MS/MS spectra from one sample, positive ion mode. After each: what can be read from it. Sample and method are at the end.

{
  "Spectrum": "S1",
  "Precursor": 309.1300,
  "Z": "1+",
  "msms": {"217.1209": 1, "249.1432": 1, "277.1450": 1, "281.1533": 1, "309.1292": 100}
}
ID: Ion formula probably C14H22NaO6+. Another ion of the same compound would help confirm this. tR 7.6 min.

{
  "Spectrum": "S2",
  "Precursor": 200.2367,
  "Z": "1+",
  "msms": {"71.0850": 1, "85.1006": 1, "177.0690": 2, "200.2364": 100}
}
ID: Ion formula C13H30N+; adduct and structure open. tR 7.9 min.

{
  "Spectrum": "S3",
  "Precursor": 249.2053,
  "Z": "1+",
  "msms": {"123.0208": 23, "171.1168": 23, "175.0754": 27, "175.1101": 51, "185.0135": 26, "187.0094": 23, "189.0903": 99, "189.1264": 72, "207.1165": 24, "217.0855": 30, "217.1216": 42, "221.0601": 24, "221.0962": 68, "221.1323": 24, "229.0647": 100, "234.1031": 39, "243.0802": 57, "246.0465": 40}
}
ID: Ion formula probably C13H29O4+. This spectrum alone may not be enough to confirm it. tR 7.3 min.

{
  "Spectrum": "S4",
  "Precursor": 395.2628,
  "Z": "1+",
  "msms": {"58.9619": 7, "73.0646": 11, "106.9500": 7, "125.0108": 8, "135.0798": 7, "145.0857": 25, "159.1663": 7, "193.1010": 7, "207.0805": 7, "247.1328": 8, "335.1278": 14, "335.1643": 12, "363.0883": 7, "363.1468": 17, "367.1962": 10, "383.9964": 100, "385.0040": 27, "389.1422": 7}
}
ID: Ion formula probably C19H39O8+. This scan alone may not settle the call. tR 7.0 min.

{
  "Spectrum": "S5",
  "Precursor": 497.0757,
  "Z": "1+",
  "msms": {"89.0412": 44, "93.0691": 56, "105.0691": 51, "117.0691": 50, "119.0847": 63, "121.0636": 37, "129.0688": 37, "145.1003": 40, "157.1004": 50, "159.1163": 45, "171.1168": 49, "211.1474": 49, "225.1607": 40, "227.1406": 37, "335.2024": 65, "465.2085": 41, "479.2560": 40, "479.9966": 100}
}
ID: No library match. Formula: undetermined. Low-mass fragments fit 159.1163 C12H15+, 157.1004 C12H13+, 145.1003 C11H13+, 129.0688 C10H9+, 119.0847 C9H11+, 117.0691 C9H9+, 105.0691 C8H9+, 93.0691 C7H9+. tR 7.4 min.

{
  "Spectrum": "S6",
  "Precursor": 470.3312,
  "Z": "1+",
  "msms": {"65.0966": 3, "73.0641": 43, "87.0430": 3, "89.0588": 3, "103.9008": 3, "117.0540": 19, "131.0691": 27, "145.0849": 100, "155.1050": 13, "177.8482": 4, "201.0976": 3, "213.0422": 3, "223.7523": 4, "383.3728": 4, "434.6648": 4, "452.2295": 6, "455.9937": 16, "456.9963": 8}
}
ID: Ion C22H48NO9+, likely [M+NH4]+ of C22H44O9; structure open. (p = 0.73). tR 7.7 min.
Chance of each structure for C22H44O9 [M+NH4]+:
CCOC(=O)CCOCCOCCOCCOCCOCCOCCOCC(C)CC, p=13%
CCCCCOCCOCCOCCOCCOCCOCCOCCC(=O)OCC, p=5%
none of these, p=82%
Peak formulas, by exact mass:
m/z 73.0641 C4H9O+
m/z 117.0540 C5H9O3+
m/z 131.0691 C6H11O3+
m/z 145.0849 C7H13O3+
m/z 155.1050 C9H15O2+

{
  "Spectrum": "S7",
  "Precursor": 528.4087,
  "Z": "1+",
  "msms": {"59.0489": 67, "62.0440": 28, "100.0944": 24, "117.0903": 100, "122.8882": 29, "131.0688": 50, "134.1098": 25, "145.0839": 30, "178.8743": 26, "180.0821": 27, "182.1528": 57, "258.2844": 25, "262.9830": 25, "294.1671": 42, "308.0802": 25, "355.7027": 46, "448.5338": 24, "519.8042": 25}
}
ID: Ion formula C26H58NO9+; adduct and structure open. This scan alone may not settle the call. tR 7.1 min.

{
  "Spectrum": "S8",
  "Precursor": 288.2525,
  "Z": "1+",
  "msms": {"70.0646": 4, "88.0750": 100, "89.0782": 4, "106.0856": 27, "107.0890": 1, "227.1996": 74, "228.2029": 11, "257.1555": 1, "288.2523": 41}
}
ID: [M+H]+ of C16H33NO3; a weak lead is Lauryl diethanolamide, CCCCCCCCCCCC(=O)N(CCO)CCO or something close to it. (p = 0.61). tR 8.0 min.
Chance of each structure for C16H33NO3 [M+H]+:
Lauryl diethanolamide, CCCCCCCCCCCC(=O)N(CCO)CCO, p=61%
2-(2-hydroxyethylamino)ethyl dodecanoate, CCCCCCCCCCCC(=O)OCCNCCO, p=6%
none of these, p=33%
Peak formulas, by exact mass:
m/z 70.0646 C4H8N+
m/z 88.0750 C4H10NO+
m/z 106.0856 C4H12NO2+
m/z 227.1996 C14H27O2+
m/z 288.2523 precursor

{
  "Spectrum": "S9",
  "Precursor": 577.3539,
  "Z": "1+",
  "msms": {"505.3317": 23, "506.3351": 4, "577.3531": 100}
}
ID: Tentatively CCCCCCCCOCCOCCOCCOCCOCCOCCOCCOCCOCCC(=O)O (C27H54O11, [M+Na]+). (p = 0.51). tR 7.8 min.
Chance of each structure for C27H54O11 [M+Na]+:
CCCCCCCCOCCOCCOCCOCCOCCOCCOCCOCCOCCC(=O)O, p=51%
none of these, p=49%
Peak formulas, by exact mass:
m/z 505.3317 C24H50NaO9+
m/z 577.3531 precursor

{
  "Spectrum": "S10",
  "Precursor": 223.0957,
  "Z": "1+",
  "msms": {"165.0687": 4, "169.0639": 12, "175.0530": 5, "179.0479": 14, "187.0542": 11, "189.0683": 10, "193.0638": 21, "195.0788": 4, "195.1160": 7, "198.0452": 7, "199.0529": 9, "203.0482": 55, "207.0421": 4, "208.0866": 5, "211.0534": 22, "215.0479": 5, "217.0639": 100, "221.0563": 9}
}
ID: Ion formula C12H15O4+; adduct and structure open. This scan alone may not settle the call. tR 7.8 min.

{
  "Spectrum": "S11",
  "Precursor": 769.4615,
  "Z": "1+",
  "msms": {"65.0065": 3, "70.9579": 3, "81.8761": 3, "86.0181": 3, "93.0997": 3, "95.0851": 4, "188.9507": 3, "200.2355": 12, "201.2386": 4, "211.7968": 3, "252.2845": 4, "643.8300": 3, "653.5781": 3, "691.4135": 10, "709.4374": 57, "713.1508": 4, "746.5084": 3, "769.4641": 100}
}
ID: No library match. Formula: undetermined. Precursor loses C2H4O2 to 709.4374, C6H6 to 691.4135. Low-mass fragments fit 95.0851 C7H11+. tR 7.9 min.

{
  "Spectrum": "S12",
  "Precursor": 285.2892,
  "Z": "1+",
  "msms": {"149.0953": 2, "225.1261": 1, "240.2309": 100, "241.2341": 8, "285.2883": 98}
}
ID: Ion C17H37N2O+, likely [M+H]+ of C17H36N2O; structure open. (p = 0.88). tR 7.7 min.
Chance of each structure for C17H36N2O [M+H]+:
N-[3-(Dimethylamino)propyl]dodecanamide, CCCCCCCCCCCC(=O)NCCCN(C)C, p=28%
N-[2-(dimethylamino)ethyl]tridecanamide, CCCCCCCCCCCCC(=O)NCCN(C)C, p=6%
N-[3-(ethylamino)propyl]dodecanamide, CCCCCCCCCCCC(=O)NCCCNCC, p=3%
none of these, p=63%
Peak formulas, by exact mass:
m/z 240.2309 C15H30NO+
m/z 285.2883 precursor

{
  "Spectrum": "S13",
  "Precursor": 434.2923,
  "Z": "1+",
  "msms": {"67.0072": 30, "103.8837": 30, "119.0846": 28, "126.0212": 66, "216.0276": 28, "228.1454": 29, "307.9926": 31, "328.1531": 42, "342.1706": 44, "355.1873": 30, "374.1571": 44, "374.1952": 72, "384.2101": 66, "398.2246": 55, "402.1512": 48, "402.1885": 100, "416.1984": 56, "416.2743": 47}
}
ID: Ion formula probably C22H44NO5S+. This scan alone may not settle the call. tR 7.2 min.

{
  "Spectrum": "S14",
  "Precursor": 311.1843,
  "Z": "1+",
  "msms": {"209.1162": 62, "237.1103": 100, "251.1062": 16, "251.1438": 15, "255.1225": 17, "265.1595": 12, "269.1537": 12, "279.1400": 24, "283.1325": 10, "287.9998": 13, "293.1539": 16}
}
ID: Ion formula probably C17H27O5+. This scan alone may not settle the call. (p = 0.81). tR 8.0 min.
Peak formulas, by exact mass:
m/z 209.1162 C12H17O3+
m/z 237.1103 C13H17O4+

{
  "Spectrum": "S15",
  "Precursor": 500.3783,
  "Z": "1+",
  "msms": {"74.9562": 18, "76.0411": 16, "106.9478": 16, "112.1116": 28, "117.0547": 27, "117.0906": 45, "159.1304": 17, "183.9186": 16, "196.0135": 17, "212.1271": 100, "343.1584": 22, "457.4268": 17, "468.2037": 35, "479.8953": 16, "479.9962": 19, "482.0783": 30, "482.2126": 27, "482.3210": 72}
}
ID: Ion formula probably C24H54NO9+. This scan alone may not settle the call. tR 7.3 min.

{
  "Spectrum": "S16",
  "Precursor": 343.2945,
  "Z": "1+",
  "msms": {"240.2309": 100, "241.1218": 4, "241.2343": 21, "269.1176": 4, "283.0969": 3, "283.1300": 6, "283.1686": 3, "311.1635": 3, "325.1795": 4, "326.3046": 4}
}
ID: Ion formula C19H39N2O3+; adduct and structure open. This scan alone may not settle the call. (p = 0.98). tR 7.5 min.
Peak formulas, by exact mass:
m/z 240.2309 C15H30NO+

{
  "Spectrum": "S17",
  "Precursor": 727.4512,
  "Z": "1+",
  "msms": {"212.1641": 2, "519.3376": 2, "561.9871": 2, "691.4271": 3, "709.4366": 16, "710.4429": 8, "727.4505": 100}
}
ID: Ion C41H63N2O9+, likely [M+H]+ of C41H62N2O9; structure open. (p = 0.76). tR 8.0 min.
Peak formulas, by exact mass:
m/z 212.1641 C12H22NO2+
m/z 691.4271 C41H59N2O7+
m/z 709.4366 C41H61N2O8+
m/z 727.4505 precursor

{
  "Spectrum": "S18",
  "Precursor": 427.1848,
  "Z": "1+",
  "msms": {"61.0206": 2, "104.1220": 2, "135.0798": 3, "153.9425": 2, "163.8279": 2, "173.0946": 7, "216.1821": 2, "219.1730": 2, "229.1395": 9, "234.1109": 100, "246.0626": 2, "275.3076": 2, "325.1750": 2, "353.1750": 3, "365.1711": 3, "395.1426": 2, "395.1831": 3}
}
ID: Ion formula probably C23H27N2O6+. (p = 0.54). tR 7.0 min.
Peak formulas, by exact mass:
m/z 173.0946 C12H13O+
m/z 234.1109 C13H16NO3+

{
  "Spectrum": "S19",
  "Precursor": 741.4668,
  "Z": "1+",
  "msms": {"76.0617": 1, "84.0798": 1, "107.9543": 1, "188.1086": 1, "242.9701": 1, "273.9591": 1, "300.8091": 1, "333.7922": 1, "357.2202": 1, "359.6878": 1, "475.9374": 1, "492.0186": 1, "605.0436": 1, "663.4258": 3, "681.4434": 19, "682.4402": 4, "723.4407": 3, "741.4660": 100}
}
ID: Ion formula probably C45H66NaO7+. This scan alone may not settle the call. (p = 0.70). tR 8.1 min.
Peak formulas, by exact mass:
m/z 357.2202 C26H29O+
m/z 681.4434 C43H62NaO5+
m/z 741.4660 precursor

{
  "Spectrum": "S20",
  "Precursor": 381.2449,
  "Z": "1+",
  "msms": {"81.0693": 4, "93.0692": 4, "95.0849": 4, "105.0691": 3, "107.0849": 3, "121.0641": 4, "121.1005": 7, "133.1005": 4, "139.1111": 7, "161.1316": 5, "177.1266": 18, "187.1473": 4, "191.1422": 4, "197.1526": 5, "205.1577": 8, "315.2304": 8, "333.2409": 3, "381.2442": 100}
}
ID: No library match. Tentative formulas, best first: C22H37O3S+ 0.75. Under C22H37O3S+: fragment formulas: 333.2409 C21H33O3+, 315.2304 C21H31O2+, 205.1577 C14H21O+, 197.1526 C12H21O2+, 191.1422 C13H19O+, 187.1473 C14H19+, 177.1266 C12H17O+, 161.1316 C12H17+, 139.1111 C9H15O+, 133.1005 C10H13+, 121.1005 C9H13+, 121.0641 C8H9O+, 107.0849 C8H11+, 105.0691 C8H9+, 95.0849 C7H11+, 93.0692 C7H9+, 81.0693 C6H9+. Precursor loses CH4S to 333.2409. tR 7.2 min.

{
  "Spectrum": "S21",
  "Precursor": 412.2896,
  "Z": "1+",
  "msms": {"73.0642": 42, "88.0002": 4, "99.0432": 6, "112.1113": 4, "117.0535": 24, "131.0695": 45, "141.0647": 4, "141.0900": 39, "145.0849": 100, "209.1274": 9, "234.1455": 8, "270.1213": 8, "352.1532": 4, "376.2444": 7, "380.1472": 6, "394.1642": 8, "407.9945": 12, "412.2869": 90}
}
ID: Ion C19H42NO8+, likely [M+NH4]+ of C19H38O8; structure open. This scan alone may not settle the call. (p = 0.78). tR 7.0 min.
Peak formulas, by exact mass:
m/z 73.0642 C4H9O+
m/z 99.0432 C5H7O2+
m/z 117.0535 C5H9O3+
m/z 131.0695 C6H11O3+
m/z 141.0900 C8H13O2+
m/z 145.0849 C7H13O3+
m/z 412.2869 precursor

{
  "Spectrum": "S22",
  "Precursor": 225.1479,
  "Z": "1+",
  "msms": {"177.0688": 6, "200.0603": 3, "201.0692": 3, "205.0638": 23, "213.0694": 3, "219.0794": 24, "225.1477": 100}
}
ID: Ion formula C13H21O3+; adduct and structure open. This scan alone may not settle the call. tR 7.4 min.

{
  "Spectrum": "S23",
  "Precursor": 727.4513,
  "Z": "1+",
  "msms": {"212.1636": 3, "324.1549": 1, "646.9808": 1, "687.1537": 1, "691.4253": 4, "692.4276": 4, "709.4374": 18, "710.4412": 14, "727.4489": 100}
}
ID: Ion C41H63N2O9+, likely [M+H]+ of C41H62N2O9; structure open. tR 7.6 min.

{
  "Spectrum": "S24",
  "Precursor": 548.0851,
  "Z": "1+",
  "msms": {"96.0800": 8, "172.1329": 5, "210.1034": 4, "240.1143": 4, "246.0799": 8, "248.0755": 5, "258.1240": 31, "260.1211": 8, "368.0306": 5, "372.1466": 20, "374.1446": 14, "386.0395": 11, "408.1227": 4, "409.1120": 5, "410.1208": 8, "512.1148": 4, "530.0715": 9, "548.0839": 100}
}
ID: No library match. Formula: undetermined. Low-mass fragments fit 96.0800 C6H10N+. tR 7.8 min.

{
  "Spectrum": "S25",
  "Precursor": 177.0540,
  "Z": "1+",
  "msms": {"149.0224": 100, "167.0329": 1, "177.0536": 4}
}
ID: Tentatively Monoethyl phthalate, CCOC(=O)c1ccccc1C(=O)O (C10H10O4, [M+H-H2O]+). (p = 0.63). tR 7.8 min.
Chance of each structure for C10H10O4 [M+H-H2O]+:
Monoethyl phthalate, CCOC(=O)c1ccccc1C(=O)O, p=63%
none of these, p=37%
Peak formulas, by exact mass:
m/z 149.0224 C8H5O3+
m/z 177.0536 precursor

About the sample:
Source given for the study: environmental samples
Acquired on: LTQ Orbitrap Elite
Material: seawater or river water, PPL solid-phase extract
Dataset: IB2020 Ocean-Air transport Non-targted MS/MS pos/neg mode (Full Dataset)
